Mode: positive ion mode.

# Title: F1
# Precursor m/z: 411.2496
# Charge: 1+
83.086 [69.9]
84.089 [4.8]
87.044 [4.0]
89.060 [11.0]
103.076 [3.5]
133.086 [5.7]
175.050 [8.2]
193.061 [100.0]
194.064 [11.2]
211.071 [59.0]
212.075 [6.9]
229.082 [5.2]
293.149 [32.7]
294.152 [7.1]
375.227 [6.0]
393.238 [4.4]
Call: Formula candidates: C21H35N2O6+ (score 0.69, explains 84%). If right, neutral C21H34N2O6, [M+H]+. If C21H35N2O6+: assigned ions: 393.238 C21H33N2O5+, 375.227 C21H31N2O4+, 293.149 C15H21N2O4+, 229.082 C9H13N2O5+, 211.071 C9H11N2O4+, 193.061 C9H9N2O3+, 175.050 C9H7N2O2+, 87.044 C4H7O2+, 83.086 C6H11+. It comes off at 250 s.

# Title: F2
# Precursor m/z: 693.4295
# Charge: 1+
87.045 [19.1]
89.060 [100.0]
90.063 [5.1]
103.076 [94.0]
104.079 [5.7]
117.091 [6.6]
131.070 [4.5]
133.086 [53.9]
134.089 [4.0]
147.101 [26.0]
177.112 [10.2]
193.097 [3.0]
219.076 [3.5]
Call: Tentative composition C31H65O16+. (p = 0.74). It comes off at 245 s.
Peak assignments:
  87.045: C4H7O2+
  89.060: C4H9O2+
  103.076: C5H11O2+
  117.091: C6H13O2+
  131.070: C6H11O3+
  147.101: C7H15O3+
  177.112: C8H17O4+

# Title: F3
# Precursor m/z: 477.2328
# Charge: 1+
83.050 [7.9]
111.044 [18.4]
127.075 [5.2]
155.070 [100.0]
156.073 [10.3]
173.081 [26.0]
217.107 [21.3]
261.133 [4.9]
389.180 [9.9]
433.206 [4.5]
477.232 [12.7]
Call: Ion C22H37O11+, likely [M+H]+ of C22H36O11; structure open. (p = 0.79). It comes off at 248 s.
Chance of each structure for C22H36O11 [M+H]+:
  20% O=C1CCCCC(=O)OCCOCCOC(=O)CCCCC(=O)OCCOCCOCCO1 (in silico)
  80% something else
Peak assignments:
  83.050: C5H7O+
  111.044: C6H7O2+
  127.075: C7H11O2+
  173.081: C8H13O4+
  217.107: C10H17O5+
  261.133: C12H21O6+
  389.180: C18H29O9+ (loss of C4H8O2)
  433.206: C20H33O10+ (loss of C2H4O)
  477.232: precursor

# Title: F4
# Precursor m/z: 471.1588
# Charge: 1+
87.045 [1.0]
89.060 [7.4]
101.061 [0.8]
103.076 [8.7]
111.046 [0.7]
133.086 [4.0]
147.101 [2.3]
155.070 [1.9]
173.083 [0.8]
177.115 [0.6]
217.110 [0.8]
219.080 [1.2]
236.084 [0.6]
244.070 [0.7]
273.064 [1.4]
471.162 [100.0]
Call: Small ions: 111.046 C6H7O2+, 101.061 C5H9O2+, 89.060 C4H9O2+, 87.045 C4H7O2+. Commonly read as 89.060 (polyethylene glycol unit), though other structures fit. Formula candidates: C24H27N2O6S+ (score 0.11, explains 100%). It comes off at 244 s.

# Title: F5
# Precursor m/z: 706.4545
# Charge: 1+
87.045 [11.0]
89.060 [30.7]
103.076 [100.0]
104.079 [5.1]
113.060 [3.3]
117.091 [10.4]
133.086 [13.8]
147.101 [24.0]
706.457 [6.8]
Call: Tentative composition C32H68NO15+. (p = 0.78). It comes off at 242 s.
Chance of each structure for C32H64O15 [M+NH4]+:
  30% C=CCOCCOCCOCCOCCOCCOCCOCCOCCOCCOCCOCCOCCOCCOCCOC
  3% COCCOCCOCCOCCOCCOCCOCCOCCOCCOCCOCCOCCOCCOC1CCCCO1 (in silico)
  3% C=C(C)OCCOCCOCCOCCOCCOCCOCCOCCOCCOCCOCCOCCOCCOCCOC (in silico)
  64% something else
Peak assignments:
  87.045: C4H7O2+
  89.060: C4H9O2+
  103.076: C5H11O2+
  117.091: C6H13O2+
  147.101: C7H15O3+
  706.457: precursor

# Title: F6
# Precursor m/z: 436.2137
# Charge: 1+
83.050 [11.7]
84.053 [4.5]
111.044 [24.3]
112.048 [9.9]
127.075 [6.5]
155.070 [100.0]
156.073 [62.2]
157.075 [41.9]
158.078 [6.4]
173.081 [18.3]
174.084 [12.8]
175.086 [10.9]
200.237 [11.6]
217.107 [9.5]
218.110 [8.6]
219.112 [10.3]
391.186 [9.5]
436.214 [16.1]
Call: Reads as magnesium adduct ion (MgC16H34N3O9+). (p = 0.76). It comes off at 242 s.

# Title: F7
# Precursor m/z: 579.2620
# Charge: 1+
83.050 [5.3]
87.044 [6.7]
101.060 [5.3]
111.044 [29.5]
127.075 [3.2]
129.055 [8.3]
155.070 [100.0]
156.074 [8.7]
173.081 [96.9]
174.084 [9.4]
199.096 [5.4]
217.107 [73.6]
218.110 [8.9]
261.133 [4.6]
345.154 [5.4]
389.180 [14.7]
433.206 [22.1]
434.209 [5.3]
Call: Ion C26H43O14+, likely [M+H]+ of C26H42O14; structure open. (p = 0.72). It comes off at 245 s.
Chance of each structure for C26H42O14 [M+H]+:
  18% O=C(O)CCCCC(=O)OCCOCCOC(=O)CCCCC(=O)OCCOCCOC(=O)CCCCC(=O)O (in silico)
  82% something else
Peak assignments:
  83.050: C5H7O+
  87.044: C4H7O2+
  101.060: C5H9O2+
  111.044: C6H7O2+
  129.055: C6H9O3+
  173.081: C8H13O4+
  199.096: C10H15O4+
  217.107: C10H17O5+
  261.133: C12H21O6+
  345.154: C16H25O8+
  389.180: C18H29O9+
  433.206: C20H33O10+

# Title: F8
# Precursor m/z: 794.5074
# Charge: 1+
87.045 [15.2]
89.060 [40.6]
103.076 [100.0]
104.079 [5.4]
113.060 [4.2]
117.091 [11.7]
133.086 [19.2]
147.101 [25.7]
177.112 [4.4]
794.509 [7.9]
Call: Tentative composition C36H76NO17+. (p = 0.78). It comes off at 247 s.
Chance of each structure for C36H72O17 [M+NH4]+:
  39% C=CCOCCOCCOCCOCCOCCOCCOCCOCCOCCOCCOCCOCCOCCOCCOCCOCCOC
  6% C=COCCCOCCOCCOCCOCCOCCOCCOCCOCCOCCOCCOCCOCCOCCOCCOCCOC
  55% something else
Peak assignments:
  87.045: C4H7O2+
  89.060: C4H9O2+
  103.076: C5H11O2+
  113.060: C6H9O2+
  117.091: C6H13O2+
  147.101: C7H15O3+
  177.112: C8H17O4+
  794.509: precursor

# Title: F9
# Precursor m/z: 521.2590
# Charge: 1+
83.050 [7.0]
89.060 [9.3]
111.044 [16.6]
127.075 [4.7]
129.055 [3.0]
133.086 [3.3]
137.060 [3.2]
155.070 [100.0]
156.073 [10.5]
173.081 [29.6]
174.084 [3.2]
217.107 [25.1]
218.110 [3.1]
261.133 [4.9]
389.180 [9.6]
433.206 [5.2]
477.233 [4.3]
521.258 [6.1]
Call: Ion C24H41O12+, likely [M+H]+ of C24H40O12; structure open. Likely class: Carboxylic acids and derivatives. (p = 0.77). It comes off at 250 s.
Peak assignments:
  83.050: C5H7O+
  89.060: C4H9O2+
  111.044: C6H7O2+
  127.075: C7H11O2+
  173.081: C8H13O4+
  217.107: C10H17O5+
  261.133: C12H21O6+
  389.180: C18H29O9+
  433.206: C20H33O10+ (loss of C4H8O2)
  477.233: C22H37O11+ (loss of C2H4O)
  521.258: precursor

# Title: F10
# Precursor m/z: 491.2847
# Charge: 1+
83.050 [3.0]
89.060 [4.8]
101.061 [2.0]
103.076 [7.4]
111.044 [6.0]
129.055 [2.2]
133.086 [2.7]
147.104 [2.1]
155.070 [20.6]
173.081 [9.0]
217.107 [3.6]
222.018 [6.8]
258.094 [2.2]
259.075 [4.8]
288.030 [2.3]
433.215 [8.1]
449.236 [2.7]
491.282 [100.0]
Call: [M+Na]+ of C22H44O10; best candidate, uncertain: C=CCOCCOCCOCCOCCOCCOCCOCCOCCOCCOC. Likely class: Organooxygen compounds. This ion alone may not settle the call. (p = 0.55). It comes off at 248 s.
Peak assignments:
  83.050: C5H7O+
  89.060: C4H9O2+
  101.061: C5H9O2+
  103.076: C5H11O2+
  111.044: C6H7O2+
  129.055: C6H9O3+
  173.081: C8H13O4+
  449.236: C19H38NaO10+ (loss of C3H6)
  491.282: precursor

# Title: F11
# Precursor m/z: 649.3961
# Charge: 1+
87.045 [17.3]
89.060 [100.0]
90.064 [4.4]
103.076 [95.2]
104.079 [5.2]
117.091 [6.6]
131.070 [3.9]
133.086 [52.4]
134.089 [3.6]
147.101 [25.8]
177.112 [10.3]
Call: [M+H]+ of C29H60O15; best candidate, uncertain: COCCOCCOCCOCCOCCOCCOCCOCCOCCOCCOCCOCCOCCOCCO. (p = 0.56). It comes off at 242 s.
Chance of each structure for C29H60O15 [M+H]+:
  56% COCCOCCOCCOCCOCCOCCOCCOCCOCCOCCOCCOCCOCCOCCO
  44% something else
Peak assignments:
  87.045: C4H7O2+
  89.060: C4H9O2+
  103.076: C5H11O2+
  117.091: C6H13O2+
  147.101: C7H15O3+
  177.112: C8H17O4+

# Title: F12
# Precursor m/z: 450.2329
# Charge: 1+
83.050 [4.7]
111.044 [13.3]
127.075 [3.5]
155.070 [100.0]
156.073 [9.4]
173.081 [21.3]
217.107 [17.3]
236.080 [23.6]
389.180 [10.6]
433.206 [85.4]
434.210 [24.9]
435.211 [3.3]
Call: [M+NH4]+ of C20H32O10, probably 1,4,7,14,17,20-hexaoxacyclohexacosane-8,13,21,26-tetrone, O=C1CCCCC(=O)OCCOCCOC(=O)CCCCC(=O)OCCOCCO1. Likely class: Carboxylic acids and derivatives. (p = 0.74). It comes off at 246 s.
Chance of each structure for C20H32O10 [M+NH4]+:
  74% 1,4,7,14,17,20-hexaoxacyclohexacosane-8,13,21,26-tetrone, O=C1CCCCC(=O)OCCOCCOC(=O)CCCCC(=O)OCCOCCO1
  26% something else
Peak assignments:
  83.050: C5H7O+
  111.044: C6H7O2+
  173.081: C8H13O4+
  217.107: C10H17O5+
  389.180: C18H29O9+ (loss of C2H7NO)
  433.206: C20H33O10+ (loss of NH3)

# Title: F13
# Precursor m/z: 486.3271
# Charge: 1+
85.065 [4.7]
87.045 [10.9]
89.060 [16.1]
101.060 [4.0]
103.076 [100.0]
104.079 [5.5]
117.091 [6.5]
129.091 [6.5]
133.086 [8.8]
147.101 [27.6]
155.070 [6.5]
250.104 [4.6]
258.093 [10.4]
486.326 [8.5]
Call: [M+NH4]+ of C22H44O10; best candidate, uncertain: C=CCOCCOCCOCCOCCOCCOCCOCCOCCOCCOC. Likely class: Organooxygen compounds. (p = 0.59). It comes off at 250 s.
Chance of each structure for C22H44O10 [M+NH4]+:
  59% C=CCOCCOCCOCCOCCOCCOCCOCCOCCOCCOC
  41% something else
Peak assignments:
  85.065: C5H9O+
  87.045: C4H7O2+
  89.060: C4H9O2+
  103.076: C5H11O2+
  117.091: C6H13O2+
  129.091: C7H13O2+
  147.101: C7H15O3+
  486.326: precursor

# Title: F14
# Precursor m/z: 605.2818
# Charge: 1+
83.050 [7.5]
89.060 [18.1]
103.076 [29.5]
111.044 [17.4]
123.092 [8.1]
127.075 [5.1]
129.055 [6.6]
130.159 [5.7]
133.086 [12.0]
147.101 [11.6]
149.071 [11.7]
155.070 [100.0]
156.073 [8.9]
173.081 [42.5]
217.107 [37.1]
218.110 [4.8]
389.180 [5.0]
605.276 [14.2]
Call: Tentative composition C28H45O14+. A better scan would help confirm this. (p = 0.68). It comes off at 247 s.
Peak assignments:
  83.050: C5H7O+
  89.060: C4H9O2+
  103.076: C5H11O2+
  111.044: C6H7O2+
  127.075: C7H11O2+
  129.055: C6H9O3+
  147.101: C7H15O3+
  173.081: C8H13O4+
  217.107: C10H17O5+
  389.180: C18H29O9+
  605.276: precursor

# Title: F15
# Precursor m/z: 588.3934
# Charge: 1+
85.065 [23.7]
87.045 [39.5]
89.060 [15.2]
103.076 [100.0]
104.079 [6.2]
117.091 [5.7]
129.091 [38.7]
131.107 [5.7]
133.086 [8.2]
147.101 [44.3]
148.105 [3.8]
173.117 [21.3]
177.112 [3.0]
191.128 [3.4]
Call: Ion C27H58NO12+, likely [M+NH4]+ of C27H54O12; structure open. (p = 0.88). It comes off at 247 s.
Peak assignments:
  85.065: C5H9O+
  87.045: C4H7O2+
  89.060: C4H9O2+
  103.076: C5H11O2+
  117.091: C6H13O2+
  129.091: C7H13O2+
  131.107: C7H15O2+
  147.101: C7H15O3+
  173.117: C9H17O3+

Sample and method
Organism or sample type: Homo sapiens
MS platform: Q Exactive
Preparation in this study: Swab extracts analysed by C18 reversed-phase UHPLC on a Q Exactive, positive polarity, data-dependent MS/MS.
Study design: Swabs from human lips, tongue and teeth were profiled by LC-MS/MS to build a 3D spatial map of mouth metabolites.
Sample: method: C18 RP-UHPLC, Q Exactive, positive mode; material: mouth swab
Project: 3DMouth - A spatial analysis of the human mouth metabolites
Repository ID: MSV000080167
